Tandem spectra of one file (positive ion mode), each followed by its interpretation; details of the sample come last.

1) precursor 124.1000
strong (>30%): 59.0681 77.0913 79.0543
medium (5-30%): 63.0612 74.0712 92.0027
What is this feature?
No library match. No formula scored well. Low-mass fragments fit 79.0543 C6H7+. The spectrum may be mixed. RT = 31.5 min CE 53.

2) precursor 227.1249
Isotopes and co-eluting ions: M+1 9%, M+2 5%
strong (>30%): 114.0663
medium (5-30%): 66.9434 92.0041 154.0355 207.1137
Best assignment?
Ion formula C8H15N6O2+; adduct and structure open. A better scan would help confirm this. RT = 31.1 min CE 53.
Peaks:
m/z 114.0663 C4H8N3O+ (C4H7N3O lost)

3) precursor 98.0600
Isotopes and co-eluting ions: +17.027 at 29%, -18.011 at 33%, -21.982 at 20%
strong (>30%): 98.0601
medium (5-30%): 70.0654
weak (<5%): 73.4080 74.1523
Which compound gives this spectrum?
Ion formula C5H8NO+; adduct and structure open. A better scan would help confirm this. RT = 31.4 min CE 53.
Peaks:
m/z 98.0601 precursor
m/z 70.0654 C4H8N+ (CO lost)
Ranked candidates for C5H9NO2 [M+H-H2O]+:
Proline, O=C(O)C1CCCN1 (0.10)
none of these (0.90)

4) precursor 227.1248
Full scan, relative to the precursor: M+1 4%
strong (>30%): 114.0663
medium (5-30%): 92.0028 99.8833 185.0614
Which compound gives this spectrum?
Ion formula C8H15N6O2+; adduct and structure open. A better scan would help confirm this. RT = 31.8 min CE 53.
Peaks:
m/z 114.0663 C4H8N3O+ (C4H7N3O lost)

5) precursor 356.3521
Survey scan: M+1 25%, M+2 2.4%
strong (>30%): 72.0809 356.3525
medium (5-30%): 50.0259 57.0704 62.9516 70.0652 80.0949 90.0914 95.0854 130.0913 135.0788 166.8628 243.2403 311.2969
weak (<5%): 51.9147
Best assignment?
Ion C22H46NO2+, likely [M+H]+ of C22H45NO2; structure open. Likely class: Fatty Acyls. A better scan would help confirm this. RT = 31.7 min CE 53.
Peaks:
m/z 356.3525 precursor
m/z 95.0854 C7H11+
m/z 90.0914 C4H12NO+
m/z 72.0809 C4H10N+
m/z 70.0652 C4H8N+
m/z 57.0704 C4H9+
Ranked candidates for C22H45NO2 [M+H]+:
2-(dimethylamino)ethyl octadecanoate, CCCCCCCCCCCCCCCCCC(=O)OCCN(C)C (0.15)
none of these (0.85)

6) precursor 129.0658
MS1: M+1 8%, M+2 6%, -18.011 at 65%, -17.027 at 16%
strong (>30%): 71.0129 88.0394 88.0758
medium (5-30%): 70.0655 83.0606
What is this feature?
Ion formula C5H9N2O2+; adduct and structure open. Likely class: Carboxylic acids and derivatives. RT = 32.6 min CE 53.
Peaks:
m/z 88.0394 C3H6NO2+ (C2H3N lost)
m/z 83.0606 C4H7N2+ (CH2O2 lost)
m/z 71.0129 C3H3O2+ (C2H6N2 lost)
m/z 70.0655 C4H8N+ (CHNO2 lost)

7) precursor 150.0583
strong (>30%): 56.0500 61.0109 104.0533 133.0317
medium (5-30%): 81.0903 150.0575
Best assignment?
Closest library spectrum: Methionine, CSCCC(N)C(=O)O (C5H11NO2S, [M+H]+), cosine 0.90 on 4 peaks; too weak to name it. No formula scored well. Precursor loses NH3 to 133.0317, CH2O2 to 104.0533. Low-mass fragments fit 56.0500 C3H6N+. RT = 32.6 min CE 53.

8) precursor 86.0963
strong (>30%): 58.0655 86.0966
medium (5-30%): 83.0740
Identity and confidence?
Ion C5H12N+, likely [M+H]+ of C5H11N; structure open. A better scan would help confirm this. The spectrum may be mixed. RT = 31.6 min CE 53.
Peaks:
m/z 86.0966 precursor
m/z 58.0655 C3H8N+ (C2H4 lost)

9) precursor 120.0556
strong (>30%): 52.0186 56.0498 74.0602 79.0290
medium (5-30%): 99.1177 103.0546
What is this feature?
Ion formula C6H6N3+; adduct and structure open. The spectrum may be mixed. RT = 31.1 min CE 53.

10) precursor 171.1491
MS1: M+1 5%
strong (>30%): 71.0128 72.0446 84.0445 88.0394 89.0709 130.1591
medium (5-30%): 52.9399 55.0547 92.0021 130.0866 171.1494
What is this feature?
Ion formula C9H19N2O+; adduct and structure open. A better scan would help confirm this. Much of the strong signal is not assigned to this ion. RT = 32.7 min CE 53.

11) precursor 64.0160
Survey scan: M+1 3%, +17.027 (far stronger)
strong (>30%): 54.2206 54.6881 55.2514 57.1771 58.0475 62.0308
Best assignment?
Ion formula probably C2H3NNa+. May be an in-source fragment. Much of the strong signal is not assigned to this ion. RT = 32.3 min CE 53.

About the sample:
Organism: Mus musculus
Instrument: Thermo Q Exactive Orbitrap
Material: duodenum intestinal content
Treatment: vehicle (saline)
Time: 4 h after injection
This injection: chromatography: HILIC; Merck SeQuant ZIC-HILIC (150 x 2.1 mm, 5 µm); treatment group: Vehicle; sample source: Intestinal content
Dataset: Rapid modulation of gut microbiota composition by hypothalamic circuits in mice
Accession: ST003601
